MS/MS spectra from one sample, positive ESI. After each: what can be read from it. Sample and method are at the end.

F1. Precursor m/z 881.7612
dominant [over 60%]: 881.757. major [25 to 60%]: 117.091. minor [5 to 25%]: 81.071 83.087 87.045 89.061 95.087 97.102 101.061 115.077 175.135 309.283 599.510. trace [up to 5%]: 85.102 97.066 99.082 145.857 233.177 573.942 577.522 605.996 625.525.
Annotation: Tentative composition C57H101O6+. Retention 7.5 min.

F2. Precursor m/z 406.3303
dominant [over 60%]: 360.323 [C22H43NNaO+ loss of CH2O2] 406.329 [precursor]. minor [5 to 25%]: 89.061 95.048 110.073 135.091 168.154 344.712 361.330 377.321.
Annotation: Likely formula C23H45NO3 ([M+Na]+, ion C23H45NNaO3+). This scan alone may not settle the call. Estimated probability 0.71. Retention 7.4 min.
Structure candidates for C23H45NO3 [M+Na]+, most likely first: Serinolamide A, CCCCCCCCCCCCCC=CCCC(=O)N(C)C(CO)COC 0.26; 11-(dodecanoylamino)undecanoic acid, CCCCCCCCCCCC(=O)NCCCCCCCCCCC(=O)O 0.03; something else 0.71

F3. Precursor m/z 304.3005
dominant [over 60%]: 304.300 [precursor]. major [25 to 60%]: 91.055 [C7H7+] 212.237 [C14H30N+ loss of C7H8]. trace [up to 5%]: 81.071 90.978 92.059 110.073 111.093 112.088 126.104 134.073 137.084 138.103 149.084 164.044 172.995 185.134 201.166 213.242 259.208 287.206 287.241.
Annotation: Likely formula C21H38N ([M]+, ion C21H38N+). Likely class: Benzene and substituted derivatives. This scan alone may not settle the call. Estimated probability 0.84. Retention 7.3 min.
Structure candidates for C21H38N [M]+, most likely first: Benzododecinium, CCCCCCCCCCCC[N+](C)(C)Cc1ccccc1 0.30; benzyl-dodecan-2-yl-dimethylazanium, CCCCCCCCCCC(C)[N+](C)(C)Cc1ccccc1 0.05; something else 0.65

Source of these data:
Listed for the study as a whole: Homo sapiens, environmental samples
Instrument: Orbitrap (Q-Exactive)
Preparation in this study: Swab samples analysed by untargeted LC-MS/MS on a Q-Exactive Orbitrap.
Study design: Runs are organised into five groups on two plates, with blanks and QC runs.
This injection: material: swab
MassIVE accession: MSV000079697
